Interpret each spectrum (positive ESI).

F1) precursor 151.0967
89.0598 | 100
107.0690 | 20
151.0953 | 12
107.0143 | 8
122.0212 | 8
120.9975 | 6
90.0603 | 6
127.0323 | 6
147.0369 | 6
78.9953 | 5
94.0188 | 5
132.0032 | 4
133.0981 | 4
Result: Likely formula C6H14O4 ([M+H]+, ion C6H15O4+). This scan alone may not settle the call. Confidence 0.85. RT = 100 s.
Candidates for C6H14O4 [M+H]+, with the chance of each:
  Triethylene glycol, OCCOCCOCCO, p=35%
  other, p=65%

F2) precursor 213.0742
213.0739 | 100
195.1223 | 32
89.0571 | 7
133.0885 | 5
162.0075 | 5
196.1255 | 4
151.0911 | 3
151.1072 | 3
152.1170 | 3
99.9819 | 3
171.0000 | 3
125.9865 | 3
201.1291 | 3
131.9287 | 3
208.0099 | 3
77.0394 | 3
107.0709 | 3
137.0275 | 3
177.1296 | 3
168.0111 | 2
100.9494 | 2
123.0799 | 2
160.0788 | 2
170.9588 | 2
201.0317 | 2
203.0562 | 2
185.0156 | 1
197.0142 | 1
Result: Small ions: 107.0709 C4H11O3+, 77.0394 C6H5+. RT = 100 s

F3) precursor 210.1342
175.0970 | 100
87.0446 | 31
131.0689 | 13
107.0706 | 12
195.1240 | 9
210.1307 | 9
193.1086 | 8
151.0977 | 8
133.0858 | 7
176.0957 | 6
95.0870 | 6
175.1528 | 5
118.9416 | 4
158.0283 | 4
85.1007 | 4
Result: Neutral losses: H2O + NH3 to 175.0970. Likely formula C8H16O5 ([M+NH4]+, ion C8H20NO5+). This scan alone may not settle the call. Confidence 0.91. RT = 105 s.
Candidates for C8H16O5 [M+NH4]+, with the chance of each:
  2-(2-hydroxyethoxy)ethyl 4-hydroxybutanoate, O=C(CCCO)OCCOCCO, p=16%
  CC(O)CC(=O)OCCOCCO (in silico), p=5%
  other, p=79%

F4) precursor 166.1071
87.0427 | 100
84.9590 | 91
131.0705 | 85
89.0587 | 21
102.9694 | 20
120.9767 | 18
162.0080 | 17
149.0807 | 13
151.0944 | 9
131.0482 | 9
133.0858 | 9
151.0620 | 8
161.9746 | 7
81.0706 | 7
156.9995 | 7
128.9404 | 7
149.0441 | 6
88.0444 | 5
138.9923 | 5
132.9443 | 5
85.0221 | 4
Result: Neutral losses: NH3 to 149.0807, H2O + NH3 to 131.0705. Small ions: 89.0587 C4H9O2+. Possible markers: 89.0587 (polyethylene glycol unit). RT = 109 s

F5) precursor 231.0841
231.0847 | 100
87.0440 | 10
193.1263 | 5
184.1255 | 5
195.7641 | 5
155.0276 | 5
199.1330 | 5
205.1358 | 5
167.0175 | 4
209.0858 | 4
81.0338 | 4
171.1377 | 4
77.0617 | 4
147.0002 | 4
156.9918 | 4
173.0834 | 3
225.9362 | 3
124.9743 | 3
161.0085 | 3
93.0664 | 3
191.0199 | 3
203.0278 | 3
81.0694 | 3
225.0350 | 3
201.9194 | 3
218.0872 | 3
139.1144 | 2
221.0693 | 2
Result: Small ions: 87.0440 C4H7O2+, 81.0694 C6H9+, 81.0338 C5H5O+. RT = 113 s

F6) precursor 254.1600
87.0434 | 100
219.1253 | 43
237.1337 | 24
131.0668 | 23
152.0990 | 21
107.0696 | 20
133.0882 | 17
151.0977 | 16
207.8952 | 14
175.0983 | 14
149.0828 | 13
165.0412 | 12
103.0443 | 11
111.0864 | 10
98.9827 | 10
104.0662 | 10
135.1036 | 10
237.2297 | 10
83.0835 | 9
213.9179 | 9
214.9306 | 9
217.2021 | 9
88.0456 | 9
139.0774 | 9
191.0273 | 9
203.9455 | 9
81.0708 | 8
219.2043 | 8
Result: Neutral losses: NH3 to 237.1337. Small ions: 107.0696 C4H11O3+, 81.0708 C6H9+. RT = 120 s

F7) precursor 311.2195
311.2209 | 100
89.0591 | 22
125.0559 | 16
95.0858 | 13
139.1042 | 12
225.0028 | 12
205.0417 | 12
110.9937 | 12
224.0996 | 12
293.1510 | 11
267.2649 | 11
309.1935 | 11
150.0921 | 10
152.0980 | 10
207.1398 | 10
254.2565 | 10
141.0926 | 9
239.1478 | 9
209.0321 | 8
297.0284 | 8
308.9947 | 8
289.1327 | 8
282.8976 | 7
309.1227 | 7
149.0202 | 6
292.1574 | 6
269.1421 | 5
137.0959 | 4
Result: Small ions: 95.0858 C7H11+, 89.0591 C4H9O2+. Possible markers: 89.0591 (polyethylene glycol unit). RT = 125 s

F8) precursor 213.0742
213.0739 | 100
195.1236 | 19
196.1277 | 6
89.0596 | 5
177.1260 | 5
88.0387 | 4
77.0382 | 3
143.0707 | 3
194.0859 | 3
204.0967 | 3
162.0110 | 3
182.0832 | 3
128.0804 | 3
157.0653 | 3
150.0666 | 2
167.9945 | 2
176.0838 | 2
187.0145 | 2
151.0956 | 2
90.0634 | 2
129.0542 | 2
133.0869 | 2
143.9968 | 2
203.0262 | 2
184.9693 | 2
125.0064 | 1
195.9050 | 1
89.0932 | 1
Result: Small ions: 143.0707 C7H11O3+, 89.0596 C4H9O2+, 88.0387 C3H6NO2+, 77.0382 C6H5+. Possible markers: 89.0596 (polyethylene glycol unit). RT = 136 s

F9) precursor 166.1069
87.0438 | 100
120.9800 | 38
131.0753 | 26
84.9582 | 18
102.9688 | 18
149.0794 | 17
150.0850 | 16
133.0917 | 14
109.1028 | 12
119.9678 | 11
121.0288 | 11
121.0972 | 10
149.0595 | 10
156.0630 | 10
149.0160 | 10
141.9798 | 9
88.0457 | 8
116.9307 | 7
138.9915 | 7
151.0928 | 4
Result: Neutral losses: NH3 to 149.0794. Tentative composition C6H16NO4+. Some main peaks are unassigned, so the spectrum may be mixed. RT = 140 s

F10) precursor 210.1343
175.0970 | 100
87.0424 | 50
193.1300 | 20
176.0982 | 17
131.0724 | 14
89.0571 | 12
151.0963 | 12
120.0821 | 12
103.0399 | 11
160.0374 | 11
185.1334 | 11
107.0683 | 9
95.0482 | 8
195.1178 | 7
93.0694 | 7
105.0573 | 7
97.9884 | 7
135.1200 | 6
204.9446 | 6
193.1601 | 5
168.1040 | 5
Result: Neutral losses: H2O + NH3 to 175.0970. Tentative composition C8H20NO5+. This scan alone may not settle the call. Confidence 0.78. RT = 142 s

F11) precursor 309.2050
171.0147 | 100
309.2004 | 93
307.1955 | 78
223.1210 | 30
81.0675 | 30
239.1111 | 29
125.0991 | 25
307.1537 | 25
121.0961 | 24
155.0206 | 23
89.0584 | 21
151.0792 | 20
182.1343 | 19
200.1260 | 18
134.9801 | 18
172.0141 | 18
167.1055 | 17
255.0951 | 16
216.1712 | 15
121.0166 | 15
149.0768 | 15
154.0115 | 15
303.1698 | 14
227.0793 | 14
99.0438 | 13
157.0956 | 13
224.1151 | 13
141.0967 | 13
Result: Small ions: 121.0961 C4H13N2O2+. RT = 147 s

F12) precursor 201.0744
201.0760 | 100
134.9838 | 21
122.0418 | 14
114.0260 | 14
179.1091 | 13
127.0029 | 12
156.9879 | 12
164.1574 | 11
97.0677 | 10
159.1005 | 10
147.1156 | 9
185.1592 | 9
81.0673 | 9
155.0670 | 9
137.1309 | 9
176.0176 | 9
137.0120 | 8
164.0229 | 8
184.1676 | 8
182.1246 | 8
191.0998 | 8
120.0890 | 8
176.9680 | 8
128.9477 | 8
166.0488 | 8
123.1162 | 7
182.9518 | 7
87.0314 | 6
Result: Small ions: 127.0029 C5H3O4+. RT = 150 s

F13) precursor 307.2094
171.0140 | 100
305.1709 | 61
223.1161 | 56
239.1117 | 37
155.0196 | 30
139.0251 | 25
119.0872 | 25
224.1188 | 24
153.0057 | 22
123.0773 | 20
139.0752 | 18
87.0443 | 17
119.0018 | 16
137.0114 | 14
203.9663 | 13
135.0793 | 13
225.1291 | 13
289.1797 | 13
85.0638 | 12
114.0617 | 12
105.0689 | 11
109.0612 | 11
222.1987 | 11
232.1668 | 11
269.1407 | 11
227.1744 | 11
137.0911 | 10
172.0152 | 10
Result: Small ions: 87.0443 C4H7O2+. RT = 155 s

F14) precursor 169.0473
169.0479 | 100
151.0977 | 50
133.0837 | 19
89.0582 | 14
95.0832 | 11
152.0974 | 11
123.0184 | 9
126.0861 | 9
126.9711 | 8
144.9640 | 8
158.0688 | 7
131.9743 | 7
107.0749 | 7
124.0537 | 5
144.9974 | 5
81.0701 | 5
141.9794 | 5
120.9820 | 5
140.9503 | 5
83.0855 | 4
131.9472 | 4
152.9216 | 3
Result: Small ions: 123.0184 C5H3N2O2+. RT = 156 s

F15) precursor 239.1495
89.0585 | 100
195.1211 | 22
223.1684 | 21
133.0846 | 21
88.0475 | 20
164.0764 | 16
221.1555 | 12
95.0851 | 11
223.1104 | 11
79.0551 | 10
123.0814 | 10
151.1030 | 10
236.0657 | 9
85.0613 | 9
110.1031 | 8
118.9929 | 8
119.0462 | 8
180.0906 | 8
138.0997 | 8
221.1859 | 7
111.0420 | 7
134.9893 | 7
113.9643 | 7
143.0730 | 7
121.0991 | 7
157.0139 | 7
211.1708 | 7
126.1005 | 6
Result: Tentative composition C10H23O6+. The call may need more than this one scan. RT = 158 s

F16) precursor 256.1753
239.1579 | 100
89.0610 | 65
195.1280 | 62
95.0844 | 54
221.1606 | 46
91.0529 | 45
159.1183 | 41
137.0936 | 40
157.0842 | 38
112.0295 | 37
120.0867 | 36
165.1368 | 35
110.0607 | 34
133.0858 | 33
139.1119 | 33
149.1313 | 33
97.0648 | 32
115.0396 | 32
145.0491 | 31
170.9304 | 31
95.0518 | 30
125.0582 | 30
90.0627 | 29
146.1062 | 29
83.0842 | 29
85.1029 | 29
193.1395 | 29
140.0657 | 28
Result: Small ions: 110.0607 C6H8NO+. RT = 160 s

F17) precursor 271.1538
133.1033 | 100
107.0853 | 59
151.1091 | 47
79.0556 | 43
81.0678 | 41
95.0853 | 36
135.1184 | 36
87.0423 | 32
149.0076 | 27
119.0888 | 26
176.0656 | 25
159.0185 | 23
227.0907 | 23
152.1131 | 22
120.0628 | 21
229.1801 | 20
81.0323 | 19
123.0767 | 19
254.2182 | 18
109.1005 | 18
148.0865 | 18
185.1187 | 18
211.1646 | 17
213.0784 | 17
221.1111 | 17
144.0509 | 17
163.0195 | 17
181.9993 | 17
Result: Neutral losses: C6H10O5 to 109.1005. Main product ions: 107.0853 C8H11+, 95.0853 C7H11+. Likely formula C14H22O5 ([M+H]+, ion C14H23O5+). Some main peaks are unassigned, so the spectrum may be mixed. RT = 160 s

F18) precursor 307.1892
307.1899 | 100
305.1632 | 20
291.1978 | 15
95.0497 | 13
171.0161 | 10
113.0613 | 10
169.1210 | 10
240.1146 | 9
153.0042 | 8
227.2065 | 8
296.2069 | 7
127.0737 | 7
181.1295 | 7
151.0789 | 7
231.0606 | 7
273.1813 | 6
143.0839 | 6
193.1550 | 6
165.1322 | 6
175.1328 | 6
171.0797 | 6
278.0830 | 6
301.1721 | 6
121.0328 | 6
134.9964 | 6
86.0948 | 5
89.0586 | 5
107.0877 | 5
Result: Small ions: 95.0497 C6H7O+, 89.0586 C4H9O2+. Possible markers: 89.0586 (polyethylene glycol unit). RT = 160 s

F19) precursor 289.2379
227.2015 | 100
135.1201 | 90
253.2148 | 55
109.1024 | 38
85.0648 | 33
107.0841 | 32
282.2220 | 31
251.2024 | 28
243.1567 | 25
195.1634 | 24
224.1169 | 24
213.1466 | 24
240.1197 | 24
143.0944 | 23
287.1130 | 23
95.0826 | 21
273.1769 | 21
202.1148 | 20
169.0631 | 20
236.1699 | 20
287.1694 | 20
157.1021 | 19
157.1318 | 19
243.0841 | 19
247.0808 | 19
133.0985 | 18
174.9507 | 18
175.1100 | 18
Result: Assigned ions: 253.2148 C16H29O2+, 227.2015 C14H27O2+, 85.0648 C5H9O+. Tentative composition C16H33O4+. RT = 165 s

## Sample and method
Instrument: maXis
Run type: blank
Method: RP C18 LC-MS/MS positive, maXis qTOF
Data set: AMG 500 antibiotics 09222016
